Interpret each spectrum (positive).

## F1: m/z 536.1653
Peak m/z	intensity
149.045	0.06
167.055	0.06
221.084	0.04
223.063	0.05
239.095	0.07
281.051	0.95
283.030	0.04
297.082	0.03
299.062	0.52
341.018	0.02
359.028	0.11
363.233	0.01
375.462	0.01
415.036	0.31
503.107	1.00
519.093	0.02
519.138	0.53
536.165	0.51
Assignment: Precursor loses NH3 to 519.138. Low-mass fragments fit 149.045 C5H9O5+. tR 11.9 min.

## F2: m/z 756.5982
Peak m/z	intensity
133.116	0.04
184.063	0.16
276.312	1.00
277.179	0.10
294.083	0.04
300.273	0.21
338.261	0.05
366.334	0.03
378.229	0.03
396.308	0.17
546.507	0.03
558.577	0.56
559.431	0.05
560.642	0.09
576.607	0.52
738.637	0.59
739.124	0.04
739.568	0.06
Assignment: Composition C43H82NO9+; not identified further. A better scan would help confirm this. Some main peaks are unassigned, so the spectrum may be mixed. tR 11.9 min.

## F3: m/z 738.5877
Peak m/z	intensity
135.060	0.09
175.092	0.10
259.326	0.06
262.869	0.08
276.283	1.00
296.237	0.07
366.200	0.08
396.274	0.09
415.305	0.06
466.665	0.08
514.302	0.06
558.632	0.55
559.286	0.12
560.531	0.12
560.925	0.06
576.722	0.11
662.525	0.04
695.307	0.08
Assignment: Tentative composition C43H80NO8+. tR 11.9 min.

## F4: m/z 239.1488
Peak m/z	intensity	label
59.987	0.03
73.055	0.05
87.022	0.04
88.052	0.06
89.059	1.00	C4H9O2+ loss of C6H14O4
103.053	0.04
107.034	0.05	C3H7O4+ loss of C7H16O2
133.054	0.22
159.147	0.06
175.143	0.03
177.008	0.07
179.200	0.03
181.067	0.06
182.217	0.06
193.050	0.03
Assignment: Tentative composition C10H23O6+. tR 11.9 min.
Candidates for C10H22O6 [M+H]+, with the chance of each: pentaethylene glycol, OCCOCCOCCOCCOCCO: 0.38; not listed: 0.62

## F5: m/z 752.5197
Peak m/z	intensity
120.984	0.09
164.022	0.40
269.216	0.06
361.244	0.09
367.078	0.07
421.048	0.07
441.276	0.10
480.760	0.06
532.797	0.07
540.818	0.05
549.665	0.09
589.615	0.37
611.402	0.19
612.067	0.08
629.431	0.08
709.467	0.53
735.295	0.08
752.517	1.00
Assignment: Tentative composition C40H76NNaO8P+. tR 11.9 min.

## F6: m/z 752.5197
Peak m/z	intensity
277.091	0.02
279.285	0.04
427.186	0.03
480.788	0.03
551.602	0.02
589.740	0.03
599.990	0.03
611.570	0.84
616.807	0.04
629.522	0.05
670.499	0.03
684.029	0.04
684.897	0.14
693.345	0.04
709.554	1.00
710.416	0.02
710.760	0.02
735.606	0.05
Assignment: Tentative composition C40H76NNaO8P+. Another ion of the same compound would help confirm this. Some main peaks are unassigned, so the spectrum may be mixed. tR 11.9 min.

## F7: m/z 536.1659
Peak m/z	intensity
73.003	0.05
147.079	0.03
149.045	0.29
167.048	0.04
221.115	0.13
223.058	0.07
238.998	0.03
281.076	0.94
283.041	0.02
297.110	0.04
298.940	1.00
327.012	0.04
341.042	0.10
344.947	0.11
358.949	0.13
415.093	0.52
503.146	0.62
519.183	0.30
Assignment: Likely siloxane background ion. A better scan would help confirm this. tR 12.0 min.

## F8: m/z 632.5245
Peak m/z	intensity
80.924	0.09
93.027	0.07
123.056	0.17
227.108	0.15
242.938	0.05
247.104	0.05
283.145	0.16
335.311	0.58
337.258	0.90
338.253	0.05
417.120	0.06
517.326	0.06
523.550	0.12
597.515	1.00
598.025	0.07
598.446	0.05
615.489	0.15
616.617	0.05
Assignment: Tentative composition C39H70NO5+. A better scan would help confirm this. tR 12.0 min.

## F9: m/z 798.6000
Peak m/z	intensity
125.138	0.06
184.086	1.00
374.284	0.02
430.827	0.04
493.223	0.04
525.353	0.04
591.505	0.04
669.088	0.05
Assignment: Tentative composition C45H85NO8P+. A better scan would help confirm this. tR 12.0 min.

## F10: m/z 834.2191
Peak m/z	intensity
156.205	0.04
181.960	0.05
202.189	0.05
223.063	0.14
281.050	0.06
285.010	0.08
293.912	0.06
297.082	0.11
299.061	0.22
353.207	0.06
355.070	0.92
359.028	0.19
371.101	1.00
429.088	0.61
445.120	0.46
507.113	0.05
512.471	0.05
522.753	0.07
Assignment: Likely siloxane background ion. tR 12.0 min.

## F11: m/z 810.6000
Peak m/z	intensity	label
184.001	1.00	C3H7NO6P+
207.963	0.08	C4H3NO7P+
208.266	0.06
221.076	0.05
227.258	0.08
247.103	0.03
291.338	0.07
371.042	0.07
560.830	0.04
574.791	0.05
603.752	0.09
Assignment: Tentative composition C46H85NO8P+. tR 12.0 min.

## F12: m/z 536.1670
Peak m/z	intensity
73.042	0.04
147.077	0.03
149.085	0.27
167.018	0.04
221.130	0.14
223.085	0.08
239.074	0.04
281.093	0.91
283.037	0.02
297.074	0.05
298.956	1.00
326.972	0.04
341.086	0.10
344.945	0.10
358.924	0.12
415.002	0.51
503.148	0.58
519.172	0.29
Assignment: Likely siloxane background ion. A better scan would help confirm this. tR 12.0 min.

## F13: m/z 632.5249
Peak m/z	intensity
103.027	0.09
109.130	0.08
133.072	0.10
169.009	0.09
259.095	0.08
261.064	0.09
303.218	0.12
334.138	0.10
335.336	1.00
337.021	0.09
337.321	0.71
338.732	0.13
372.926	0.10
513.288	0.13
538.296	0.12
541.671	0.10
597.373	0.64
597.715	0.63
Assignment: Tentative composition C39H70NO5+. A better scan would help confirm this. Some main peaks are unassigned, so the spectrum may be mixed. tR 12.1 min.

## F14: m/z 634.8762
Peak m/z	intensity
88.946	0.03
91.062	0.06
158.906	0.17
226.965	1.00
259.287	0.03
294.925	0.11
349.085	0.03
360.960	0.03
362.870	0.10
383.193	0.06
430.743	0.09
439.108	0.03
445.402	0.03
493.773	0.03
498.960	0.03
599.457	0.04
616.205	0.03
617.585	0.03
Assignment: Likely inorganic or metal-containing ion. tR 12.1 min.

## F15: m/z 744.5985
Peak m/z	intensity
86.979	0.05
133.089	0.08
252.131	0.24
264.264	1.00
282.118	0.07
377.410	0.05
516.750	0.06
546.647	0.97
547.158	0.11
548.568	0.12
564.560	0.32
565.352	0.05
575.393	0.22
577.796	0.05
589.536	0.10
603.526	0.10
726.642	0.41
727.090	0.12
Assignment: Tentative composition C42H82NO9+. Some main peaks are unassigned, so the spectrum may be mixed. tR 12.1 min.

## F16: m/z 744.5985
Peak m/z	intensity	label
201.829	0.07
264.269	0.15	C18H34N+
304.118	0.07
443.351	0.08
534.524	0.12	C35H68NO2+
546.523	0.62	C36H68NO2+ loss of C6H14O7
564.535	0.67	C36H70NO3+ loss of C6H12O6
575.504	0.20
589.518	0.09
726.586	1.00	C42H80NO8+ loss of H2O
727.423	0.10
Assignment: Tentatively the lipid HexCer 36:1;O3 (C42H81NO9, [M+H]+). tR 12.1 min.

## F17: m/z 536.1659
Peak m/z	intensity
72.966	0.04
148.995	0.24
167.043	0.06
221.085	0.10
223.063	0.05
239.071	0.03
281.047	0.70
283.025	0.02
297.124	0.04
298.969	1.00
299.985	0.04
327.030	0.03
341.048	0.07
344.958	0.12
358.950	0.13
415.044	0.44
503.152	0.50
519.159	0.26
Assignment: Likely siloxane background ion. A better scan would help confirm this. tR 12.1 min.

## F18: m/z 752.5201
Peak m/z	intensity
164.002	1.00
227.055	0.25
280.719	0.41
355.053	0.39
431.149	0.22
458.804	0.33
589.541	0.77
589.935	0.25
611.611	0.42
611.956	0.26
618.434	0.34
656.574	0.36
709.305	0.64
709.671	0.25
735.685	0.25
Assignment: Tentatively the lipid PC 32:2 (C40H76NO8P, [M+Na]+). tR 12.1 min.

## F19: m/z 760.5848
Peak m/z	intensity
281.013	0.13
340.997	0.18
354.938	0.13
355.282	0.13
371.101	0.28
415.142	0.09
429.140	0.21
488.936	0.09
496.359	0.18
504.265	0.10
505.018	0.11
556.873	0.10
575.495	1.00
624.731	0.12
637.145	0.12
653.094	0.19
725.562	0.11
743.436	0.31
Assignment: Composition C42H83NO8P+; not identified further. A better scan would help confirm this. tR 12.1 min.

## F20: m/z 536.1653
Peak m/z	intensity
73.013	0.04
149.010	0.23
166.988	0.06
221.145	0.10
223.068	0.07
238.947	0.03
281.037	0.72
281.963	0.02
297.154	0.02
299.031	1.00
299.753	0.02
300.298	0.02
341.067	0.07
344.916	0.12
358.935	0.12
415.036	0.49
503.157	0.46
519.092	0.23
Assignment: Likely siloxane background ion. A better scan would help confirm this. tR 12.2 min.

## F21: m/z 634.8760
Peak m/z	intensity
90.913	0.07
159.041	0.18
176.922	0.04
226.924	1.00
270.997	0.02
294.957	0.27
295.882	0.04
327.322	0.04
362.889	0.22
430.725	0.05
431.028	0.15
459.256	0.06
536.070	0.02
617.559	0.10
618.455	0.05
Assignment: Likely inorganic or metal-containing ion. tR 12.2 min.

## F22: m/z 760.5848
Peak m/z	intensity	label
281.062	0.06
355.034	0.04
414.961	0.04
429.117	0.07
478.372	0.05
488.790	0.07
496.333	0.19
504.365	0.14
505.171	0.07
556.839	0.11
575.552	1.00	C35H76O3P+ loss of C7H7NO5
576.218	0.04
624.794	0.15
639.494	0.12	C34H72O8P+ loss of C8H11N
653.159	0.13
692.718	0.05
743.434	0.37
743.822	0.06
Assignment: Tentative composition C42H83NO8P+. tR 12.2 min.

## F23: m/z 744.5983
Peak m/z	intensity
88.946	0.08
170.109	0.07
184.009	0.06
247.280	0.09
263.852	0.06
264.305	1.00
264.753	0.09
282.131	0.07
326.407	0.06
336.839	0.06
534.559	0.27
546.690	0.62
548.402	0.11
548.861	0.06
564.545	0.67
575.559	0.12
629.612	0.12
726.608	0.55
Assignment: Tentative composition C42H82NO9+. A better scan would help confirm this. Some main peaks are unassigned, so the spectrum may be mixed. tR 12.2 min.

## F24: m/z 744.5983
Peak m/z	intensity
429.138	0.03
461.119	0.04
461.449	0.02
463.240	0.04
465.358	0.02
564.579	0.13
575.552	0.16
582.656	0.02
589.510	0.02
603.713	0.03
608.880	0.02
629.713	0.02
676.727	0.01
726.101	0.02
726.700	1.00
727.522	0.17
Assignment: Tentative composition C42H82NO9+. A better scan would help confirm this. Some main peaks are unassigned, so the spectrum may be mixed. tR 12.2 min.

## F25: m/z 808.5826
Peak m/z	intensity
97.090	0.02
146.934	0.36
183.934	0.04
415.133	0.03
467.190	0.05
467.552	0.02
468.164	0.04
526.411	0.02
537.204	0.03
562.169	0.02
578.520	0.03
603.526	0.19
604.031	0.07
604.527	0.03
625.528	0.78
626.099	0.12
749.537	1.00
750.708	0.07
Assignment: Tentative composition C44H84NNaO8P+. Another ion of the same compound would help confirm this. tR 12.2 min.

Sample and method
Source: Komagataella phaffii
MS platform: Orbitrap ID-X
Run details: material: yeast cells; method: reverse phase, positive mode, MSn (MS3) on Orbitrap ID-X
Data set: Komagataella phaffii lipids RP IDX
